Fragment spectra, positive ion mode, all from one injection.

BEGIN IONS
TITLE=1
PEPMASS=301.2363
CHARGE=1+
81.0700 30 C6H9+
89.0597 100
95.0855 51 C7H11+
107.0853 17 C8H11+
109.1011 27 C8H13+
121.1013 21 C9H13+
133.0859 50
233.1898 21 C16H25O+ (loss of CH8O3)
251.2000 54 C16H27O2+ (loss of CH6O2)
283.1743 30
END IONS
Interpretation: Ion C17H33O4+, likely [M+H]+ of C17H32O4; structure open. Confidence 0.70. Retention time: 3.9 min.

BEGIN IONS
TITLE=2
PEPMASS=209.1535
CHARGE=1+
84.9597 74
85.0285 100 C4H5O2+
87.0441 76 C4H7O2+
93.0698 34 C7H9+
99.0440 33 C5H7O2+
109.1012 39 C8H13+
123.0804 36 C8H11O+ (loss of C5H10O)
133.1012 35 C10H13+ (loss of C3H8O2)
150.0662 58
209.1534 38 C13H21O2+ (precursor)
END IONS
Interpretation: Ion C13H21O2+, likely [M+H]+ of C13H20O2; structure open. Confidence 0.84. Retention time: 3.9 min.

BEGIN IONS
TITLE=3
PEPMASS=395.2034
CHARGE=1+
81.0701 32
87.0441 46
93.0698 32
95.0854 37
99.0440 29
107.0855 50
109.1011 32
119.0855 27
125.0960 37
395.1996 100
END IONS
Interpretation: Low-mass fragments fit 119.0855 C9H11+, 109.1011 C8H13+, 107.0855 C8H11+, 95.0854 C7H11+, 93.0698 C7H9+, 87.0441 C4H7O2+, 81.0701 C6H9+. Retention time: 4.0 min.

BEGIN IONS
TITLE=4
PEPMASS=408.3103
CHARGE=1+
107.0854 5 C8H11+
159.1169 5 C12H15+
213.1636 9 C16H21+
319.2416 10 C24H31+ (loss of H11NO4)
337.2521 44 C24H33O+ (loss of H9NO3)
338.2555 5
355.2632 100 C24H35O2+ (loss of 2 H2O + NH3)
356.2664 11
373.2737 35 C24H37O3+ (loss of H2O + NH3)
408.3116 7 C24H42NO4+ (precursor)
END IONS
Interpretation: [M+NH4]+ of C24H38O4; a weak lead is 7alpha-hydroxy-3-oxo-5beta-cholan-24-oate, CC(CCC(=O)O)C1CCC2C3C(O)CC4CC(=O)CCC4(C)C3CCC12C or something close to it. Likely class: Steroids and steroid derivatives. Confidence 0.68. Retention time: 4.0 min.
Ranked candidates for C24H38O4 [M+NH4]+: Apocholic acid, CC(CCC(=O)O)C1CCC2=C3CCC4CC(O)CCC4(C)C3CC(O)C21C, p=30% | 7alpha-hydroxy-3-oxo-5beta-cholan-24-oate, CC(CCC(=O)O)C1CCC2C3C(O)CC4CC(=O)CCC4(C)C3CCC12C, p=12% | not listed, p=58%

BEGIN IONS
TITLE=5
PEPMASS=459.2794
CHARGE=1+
73.0286 9 C3H5O2+
87.0441 7 C4H7O2+
89.0597 100 C4H9O2+
93.0699 5 C7H9+
95.0855 5 C7H11+
107.0852 4 C8H11+
133.0858 54 C6H13O3+
151.0754 8 C9H11O2+
177.1122 12 C8H17O4+
447.3470 4
END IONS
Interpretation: Tentatively decaethylene glycol, OCCOCCOCCOCCOCCOCCOCCOCCOCCOCCO (C20H42O11, [M+H]+). Confidence 0.64. Retention time: 4.0 min.
Ranked candidates for C20H42O11 [M+H]+: decaethylene glycol, OCCOCCOCCOCCOCCOCCOCCOCCOCCOCCO, p=64% | not listed, p=36%

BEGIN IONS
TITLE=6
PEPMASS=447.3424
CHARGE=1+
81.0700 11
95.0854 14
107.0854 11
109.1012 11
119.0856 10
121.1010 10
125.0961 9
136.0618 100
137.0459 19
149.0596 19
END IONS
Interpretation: Best ion formula, uncertain: C26H48NaO4+. This ion alone may not settle the call. Much of the strong signal is not assigned to this ion. Retention time: 4.0 min.

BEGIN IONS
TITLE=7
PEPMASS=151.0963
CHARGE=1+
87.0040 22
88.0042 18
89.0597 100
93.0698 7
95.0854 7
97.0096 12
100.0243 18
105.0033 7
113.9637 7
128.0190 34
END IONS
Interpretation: Tentatively Triethylene glycol, OCCOCCOCCO (C6H14O4, [M+H]+). Retention time: 4.0 min.

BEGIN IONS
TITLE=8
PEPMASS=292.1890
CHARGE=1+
67.0545 11 C5H7+
71.0858 15 C5H11+
81.0700 15 C6H9+
95.0855 16 C7H11+
99.0805 16 C6H11O+
150.1276 11 C10H16N+
151.1116 16 C10H15O+
162.0911 13 C10H12NO+
248.2008 48 C16H26NO+ (loss of CO2)
292.1906 100 C17H26NO3+ (precursor)
END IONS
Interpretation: Best ion formula, uncertain: C17H26NO3+. Confidence 0.77. Retention time: 3.9 min.

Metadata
Source given for the study: environmental samples
Mass spectrometer: Q Exactive
Preparation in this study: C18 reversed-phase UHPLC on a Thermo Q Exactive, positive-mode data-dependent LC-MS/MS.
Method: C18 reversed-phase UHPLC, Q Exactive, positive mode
Study: EMP 500 Metabolomics
